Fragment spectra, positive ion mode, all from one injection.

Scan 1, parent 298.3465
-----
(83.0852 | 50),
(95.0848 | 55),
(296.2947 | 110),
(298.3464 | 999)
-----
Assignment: Ion formula probably C20H44N+. Elutes at 15.9 min.

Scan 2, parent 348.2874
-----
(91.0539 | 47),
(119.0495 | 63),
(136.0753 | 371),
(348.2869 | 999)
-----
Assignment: Composition C20H39NNaO2+; not identified further. This ion alone may not settle the call. Elutes at 15.2 min.

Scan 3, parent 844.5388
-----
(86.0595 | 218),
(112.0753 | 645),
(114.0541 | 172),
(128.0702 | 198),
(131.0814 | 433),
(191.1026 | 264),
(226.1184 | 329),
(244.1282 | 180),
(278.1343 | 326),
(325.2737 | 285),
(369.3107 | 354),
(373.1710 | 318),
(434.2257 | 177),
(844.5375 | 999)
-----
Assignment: By mass alone: 131.0814 C5H11N2O2+, 128.0702 C6H10NO2+, 114.0541 C5H8NO2+, 112.0753 C6H10NO+, 86.0595 C4H8NO+. Elutes at 12.2 min.

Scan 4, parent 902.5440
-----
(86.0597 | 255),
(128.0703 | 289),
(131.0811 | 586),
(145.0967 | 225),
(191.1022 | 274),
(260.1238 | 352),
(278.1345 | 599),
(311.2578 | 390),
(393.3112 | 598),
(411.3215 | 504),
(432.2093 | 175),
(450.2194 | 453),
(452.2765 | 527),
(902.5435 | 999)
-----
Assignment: Ion C42H76N7O14+, likely [M+H]+ of C42H75N7O14; structure open. (p = 0.70). Elutes at 12.0 min.
Fragment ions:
  902.5435 precursor
  393.3112 C23H41N2O3+
  311.2578 C19H35O3+
  191.1022 C7H15N2O4+
  145.0967 C6H13N2O2+
  131.0811 C5H11N2O2+
  128.0703 C6H10NO2+
  86.0597 C4H8NO+
Candidates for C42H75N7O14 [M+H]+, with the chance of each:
  CCCCCCC=CCCCCCCCC(O)CC(=O)NC(CCCN(O)C(C)=O)C(=O)NC(CCCN(O)C(C)=O)C(=O)NC(CO)C(=O)NC(CCCN(O)C(C)=O)C(=O)O (in silico), p=11%
  other, p=89%

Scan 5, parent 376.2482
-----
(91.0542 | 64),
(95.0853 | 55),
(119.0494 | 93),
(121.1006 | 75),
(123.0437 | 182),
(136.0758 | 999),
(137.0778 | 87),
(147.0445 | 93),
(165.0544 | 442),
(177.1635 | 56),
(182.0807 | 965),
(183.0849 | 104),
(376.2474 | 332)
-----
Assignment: Probably FA 13:1 amide of tyrosine, C22H33NO4, as [M+H]+. (p = 0.72). Elutes at 12.1 min.
Fragment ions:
  376.2474 precursor
  182.0807 C9H12NO3+
  177.1635 C13H21+
  165.0544 C9H9O3+
  147.0445 C9H7O2+
  136.0758 C8H10NO+
  123.0437 C7H7O2+
  121.1006 C9H13+
  119.0494 C8H7O+
  95.0853 C7H11+
  91.0542 C7H7+

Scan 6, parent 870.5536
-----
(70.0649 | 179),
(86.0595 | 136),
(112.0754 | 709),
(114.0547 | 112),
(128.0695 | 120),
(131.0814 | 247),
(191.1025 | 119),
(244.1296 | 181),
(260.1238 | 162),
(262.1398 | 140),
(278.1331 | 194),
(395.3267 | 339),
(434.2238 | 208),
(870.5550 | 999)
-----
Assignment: By mass alone: 131.0814 C5H11N2O2+, 114.0547 C5H8NO2+, 112.0754 C6H10NO+, 86.0595 C4H8NO+, 70.0649 C4H8N+. Elutes at 12.5 min.

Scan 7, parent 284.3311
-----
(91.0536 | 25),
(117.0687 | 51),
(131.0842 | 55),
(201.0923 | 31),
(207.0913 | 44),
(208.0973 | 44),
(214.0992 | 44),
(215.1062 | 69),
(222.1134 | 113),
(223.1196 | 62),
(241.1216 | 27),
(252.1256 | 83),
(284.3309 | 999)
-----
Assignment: Unassigned. Elutes at 15.7 min.

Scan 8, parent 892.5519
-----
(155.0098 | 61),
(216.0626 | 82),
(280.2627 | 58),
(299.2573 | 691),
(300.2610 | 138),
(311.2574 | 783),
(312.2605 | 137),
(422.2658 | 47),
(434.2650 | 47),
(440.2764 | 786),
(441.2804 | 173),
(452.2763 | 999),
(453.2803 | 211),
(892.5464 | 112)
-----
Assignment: Ion formula probably C41H76N7O14+. The selected precursor is its M+2 isotope peak. (p = 0.54). Elutes at 11.9 min.

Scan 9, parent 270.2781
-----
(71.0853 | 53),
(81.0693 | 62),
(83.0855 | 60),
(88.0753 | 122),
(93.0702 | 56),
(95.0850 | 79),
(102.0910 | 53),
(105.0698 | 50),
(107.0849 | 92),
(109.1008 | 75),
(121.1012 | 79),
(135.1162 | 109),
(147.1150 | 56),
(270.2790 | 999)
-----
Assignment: Ion formula probably C17H36NO+. (p = 0.56). Elutes at 16.2 min.
Fragment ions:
  270.2790 precursor
  135.1162 C10H15+
  121.1012 C9H13+
  109.1008 C8H13+
  107.0849 C8H11+
  102.0910 C5H12NO+
  95.0850 C7H11+
  93.0702 C7H9+
  88.0753 C4H10NO+
  83.0855 C6H11+
  81.0693 C6H9+
  71.0853 C5H11+

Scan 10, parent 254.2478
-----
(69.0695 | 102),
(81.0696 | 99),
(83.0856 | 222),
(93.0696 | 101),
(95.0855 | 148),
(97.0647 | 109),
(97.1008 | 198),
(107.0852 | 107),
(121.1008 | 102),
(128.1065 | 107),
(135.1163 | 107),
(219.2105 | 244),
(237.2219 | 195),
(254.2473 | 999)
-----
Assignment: Ion C16H32NO+, likely [M+H]+ of C16H31NO; structure open. Likely class: Fatty Acyls. (p = 0.73). Elutes at 14.5 min.
Fragment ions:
  254.2473 precursor
  219.2105 C16H27+ loss of H2O + NH3
  135.1163 C10H15+
  128.1065 C7H14NO+
  121.1008 C9H13+
  107.0852 C8H11+
  97.1008 C7H13+
  97.0647 C6H9O+
  95.0855 C7H11+
  93.0696 C7H9+
  83.0856 C6H11+
  81.0696 C6H9+
  69.0695 C5H9+

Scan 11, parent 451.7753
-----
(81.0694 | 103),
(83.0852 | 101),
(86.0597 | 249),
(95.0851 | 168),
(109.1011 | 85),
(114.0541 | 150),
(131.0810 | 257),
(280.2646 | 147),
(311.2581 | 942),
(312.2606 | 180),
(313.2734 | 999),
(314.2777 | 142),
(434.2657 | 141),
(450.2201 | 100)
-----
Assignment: By mass alone: 131.0810 C5H11N2O2+, 114.0541 C5H8NO2+, 109.1011 C8H13+, 95.0851 C7H11+, 86.0597 C4H8NO+, 83.0852 C6H11+, 81.0694 C6H9+. Elutes at 12.3 min.

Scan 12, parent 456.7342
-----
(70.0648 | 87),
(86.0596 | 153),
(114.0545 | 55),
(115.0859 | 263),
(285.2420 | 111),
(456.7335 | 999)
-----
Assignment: By mass alone: 115.0859 C5H11N2O+, 114.0545 C5H8NO2+, 86.0596 C4H8NO+, 70.0648 C4H8N+. Elutes at 11.0 min.

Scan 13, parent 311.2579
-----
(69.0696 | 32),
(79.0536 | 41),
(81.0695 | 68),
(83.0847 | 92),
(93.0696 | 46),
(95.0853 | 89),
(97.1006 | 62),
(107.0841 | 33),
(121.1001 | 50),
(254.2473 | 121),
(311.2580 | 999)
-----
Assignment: Composition C19H35O3+; not identified further. (p = 0.95). Elutes at 11.2 min.
Fragment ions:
  311.2580 precursor
  121.1001 C9H13+
  97.1006 C7H13+
  95.0853 C7H11+
  93.0696 C7H9+
  83.0847 C6H11+
  81.0695 C6H9+
  79.0536 C6H7+
  69.0696 C5H9+

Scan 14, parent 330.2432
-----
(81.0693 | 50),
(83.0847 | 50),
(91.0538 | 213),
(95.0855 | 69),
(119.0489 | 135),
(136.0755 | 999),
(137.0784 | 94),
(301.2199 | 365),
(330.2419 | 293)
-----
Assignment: Ion formula probably C21H32NO2+. (p = 0.86). Elutes at 13.7 min.
Fragment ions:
  330.2419 precursor
  136.0755 C8H10NO+
  119.0489 C8H7O+
  95.0855 C7H11+
  91.0538 C7H7+
  83.0847 C6H11+
  81.0693 C6H9+

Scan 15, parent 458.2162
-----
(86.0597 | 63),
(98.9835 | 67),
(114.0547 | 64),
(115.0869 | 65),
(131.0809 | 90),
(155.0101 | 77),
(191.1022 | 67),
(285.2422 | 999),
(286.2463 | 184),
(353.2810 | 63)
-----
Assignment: By mass alone: 131.0809 C5H11N2O2+, 115.0869 C5H11N2O+, 114.0547 C5H8NO2+, 86.0597 C4H8NO+. Elutes at 11.2 min.

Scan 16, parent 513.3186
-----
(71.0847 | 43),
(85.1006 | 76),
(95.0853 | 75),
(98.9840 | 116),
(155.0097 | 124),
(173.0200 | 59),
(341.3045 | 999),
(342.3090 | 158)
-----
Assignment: A weak lead: LPG 18:0, C24H49O9P, [M+H]+. (p = 0.70). Elutes at 13.8 min.
Fragment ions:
  341.3045 C21H41O3+
  173.0200 C3H10O6P+
  155.0097 C3H8O5P+
  98.9840 H4O4P+
  95.0853 C7H11+
  85.1006 C6H13+
  71.0847 C5H11+

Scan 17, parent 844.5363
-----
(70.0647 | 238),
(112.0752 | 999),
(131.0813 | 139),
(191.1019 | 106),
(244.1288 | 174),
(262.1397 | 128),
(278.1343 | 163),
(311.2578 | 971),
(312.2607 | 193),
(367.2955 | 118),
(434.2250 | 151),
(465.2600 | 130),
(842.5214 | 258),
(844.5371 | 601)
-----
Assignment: By mass alone: 131.0813 C5H11N2O2+, 112.0752 C6H10NO+, 70.0647 C4H8N+. Elutes at 11.4 min.

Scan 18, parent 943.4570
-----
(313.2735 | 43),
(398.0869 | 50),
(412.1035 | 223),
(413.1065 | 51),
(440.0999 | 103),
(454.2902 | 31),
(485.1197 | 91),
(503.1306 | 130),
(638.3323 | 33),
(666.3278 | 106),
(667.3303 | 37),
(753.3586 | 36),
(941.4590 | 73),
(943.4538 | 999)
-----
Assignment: Unknown. Elutes at 12.5 min.

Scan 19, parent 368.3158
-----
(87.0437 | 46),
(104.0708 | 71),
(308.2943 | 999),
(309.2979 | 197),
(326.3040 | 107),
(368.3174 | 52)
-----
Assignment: [M+H]+ of C22H41NO3; a weak lead is 2-[[(Z)-octadec-9-enoyl]amino]ethyl acetate, CCCCCCCCC=CCCCCCCCC(=O)NCCOC(C)=O or something close to it. Likely class: Fatty Acyls. (p = 0.62). Elutes at 16.4 min.
Fragment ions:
  368.3174 precursor
  326.3040 C20H40NO2+ loss of C2H2O
  308.2943 C20H38NO+ loss of C2H4O2
  104.0708 C4H10NO2+
  87.0437 C4H7O2+
Candidates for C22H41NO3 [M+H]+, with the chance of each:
  2-[[(Z)-octadec-9-enoyl]amino]ethyl acetate, CCCCCCCCC=CCCCCCCCC(=O)NCCOC(C)=O, p=62%
  other, p=38%

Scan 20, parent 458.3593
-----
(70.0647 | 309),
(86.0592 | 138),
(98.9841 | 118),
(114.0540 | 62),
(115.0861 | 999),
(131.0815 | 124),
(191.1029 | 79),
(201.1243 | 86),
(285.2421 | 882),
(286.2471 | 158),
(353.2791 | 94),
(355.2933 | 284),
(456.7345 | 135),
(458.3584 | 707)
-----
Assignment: By mass alone: 115.0861 C5H11N2O+, 114.0540 C5H8NO2+, 86.0592 C4H8NO+, 70.0647 C4H8N+. Formula candidates: C24H48N3O5+ (86% of fragment height). Elutes at 11.1 min.

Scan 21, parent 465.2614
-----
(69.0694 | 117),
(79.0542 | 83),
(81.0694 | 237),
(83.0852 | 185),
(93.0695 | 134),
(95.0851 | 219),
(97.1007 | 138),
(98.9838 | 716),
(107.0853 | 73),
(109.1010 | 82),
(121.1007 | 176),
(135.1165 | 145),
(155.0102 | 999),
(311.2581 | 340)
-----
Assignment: Ion formula probably C22H42O8P+. (p = 0.81). Elutes at 11.3 min.
Fragment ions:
  311.2581 C19H35O3+
  155.0102 C3H8O5P+
  135.1165 C10H15+
  121.1007 C9H13+
  109.1010 C8H13+
  107.0853 C8H11+
  98.9838 H4O4P+
  97.1007 C7H13+
  95.0851 C7H11+
  93.0695 C7H9+
  83.0852 C6H11+
  81.0694 C6H9+
  79.0542 C6H7+
  69.0694 C5H9+

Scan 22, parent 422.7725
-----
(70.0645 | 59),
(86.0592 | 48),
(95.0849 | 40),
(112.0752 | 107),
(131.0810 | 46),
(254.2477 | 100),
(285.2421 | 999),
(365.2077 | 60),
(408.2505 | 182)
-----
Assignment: By mass alone: 112.0752 C6H10NO+, 70.0645 C4H8N+. Elutes at 11.4 min.

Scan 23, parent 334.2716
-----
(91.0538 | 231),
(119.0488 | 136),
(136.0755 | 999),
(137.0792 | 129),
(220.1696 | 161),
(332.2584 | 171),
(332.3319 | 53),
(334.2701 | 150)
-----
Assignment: Composition C19H37NNaO2+; not identified further. This ion alone may not settle the call. Elutes at 14.5 min.

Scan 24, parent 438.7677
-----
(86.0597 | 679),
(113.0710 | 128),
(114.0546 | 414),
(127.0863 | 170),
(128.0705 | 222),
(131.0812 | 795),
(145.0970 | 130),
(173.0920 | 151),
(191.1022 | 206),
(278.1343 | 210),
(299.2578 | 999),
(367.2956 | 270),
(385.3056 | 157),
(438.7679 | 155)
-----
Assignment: By mass alone: 145.0970 C6H13N2O2+, 131.0812 C5H11N2O2+, 128.0705 C6H10NO2+, 127.0863 C6H11N2O+, 114.0546 C5H8NO2+, 113.0710 C5H9N2O+, 86.0597 C4H8NO+. Elutes at 11.6 min.

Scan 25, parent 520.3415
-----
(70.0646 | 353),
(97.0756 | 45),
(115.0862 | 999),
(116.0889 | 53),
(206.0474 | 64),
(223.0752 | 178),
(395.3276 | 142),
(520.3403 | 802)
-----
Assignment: By mass alone: 115.0862 C5H11N2O+, 70.0646 C4H8N+. Elutes at 11.3 min.

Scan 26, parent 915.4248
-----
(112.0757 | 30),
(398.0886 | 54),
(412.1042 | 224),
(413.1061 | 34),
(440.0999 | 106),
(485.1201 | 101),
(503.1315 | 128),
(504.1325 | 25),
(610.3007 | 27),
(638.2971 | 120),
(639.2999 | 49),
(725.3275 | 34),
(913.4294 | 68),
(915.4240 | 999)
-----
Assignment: By mass alone: 112.0757 C6H10NO+. Elutes at 11.1 min.

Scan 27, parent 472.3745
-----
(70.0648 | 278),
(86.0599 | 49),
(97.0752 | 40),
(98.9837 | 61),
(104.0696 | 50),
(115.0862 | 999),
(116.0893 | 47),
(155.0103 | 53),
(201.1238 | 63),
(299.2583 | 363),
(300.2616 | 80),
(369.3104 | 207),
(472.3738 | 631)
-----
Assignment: Ion C25H50N3O5+, likely [M+H]+ of C25H49N3O5; structure open. (p = 0.79). Elutes at 11.5 min.
Fragment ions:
  472.3738 precursor
  369.3104 C21H41N2O3+
  299.2583 C18H35O3+
  115.0862 C5H11N2O+
  104.0696 C4H10NO2+
  97.0752 C5H9N2+
  86.0599 C4H8NO+
  70.0648 C4H8N+
Candidates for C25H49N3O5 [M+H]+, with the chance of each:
  CCCCCCCCCCCCCC(O)CC(=O)NC(CCCN)C(=O)NCCCC(=O)O (in silico), p=15%
  other, p=85%

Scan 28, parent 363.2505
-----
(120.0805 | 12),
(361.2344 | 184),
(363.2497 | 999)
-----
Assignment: Ion formula probably C20H36NaO4+. This ion alone may not settle the call. Elutes at 14.6 min.

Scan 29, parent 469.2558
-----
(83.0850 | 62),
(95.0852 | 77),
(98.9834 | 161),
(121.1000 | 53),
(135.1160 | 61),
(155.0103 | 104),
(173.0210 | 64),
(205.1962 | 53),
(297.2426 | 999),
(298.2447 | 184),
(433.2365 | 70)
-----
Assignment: Ion C21H42O9P+, likely [M+H]+ of C21H41O9P; structure open. Likely class: Glycerophospholipids. (p = 0.99). Elutes at 11.1 min.
Fragment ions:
  297.2426 C18H33O3+
  173.0210 C3H10O6P+
  155.0103 C3H8O5P+
  135.1160 C10H15+
  121.1000 C9H13+
  98.9834 H4O4P+
  95.0852 C7H11+
  83.0850 C6H11+

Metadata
Species: Vibrio coralliilyticus
Instrument: impact II
Study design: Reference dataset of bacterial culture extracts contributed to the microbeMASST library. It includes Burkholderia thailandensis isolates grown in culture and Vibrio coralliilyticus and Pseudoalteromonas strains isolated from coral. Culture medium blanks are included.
Extract: dried (lyophilized) material
Material: bacterial culture from coral isolate
Repository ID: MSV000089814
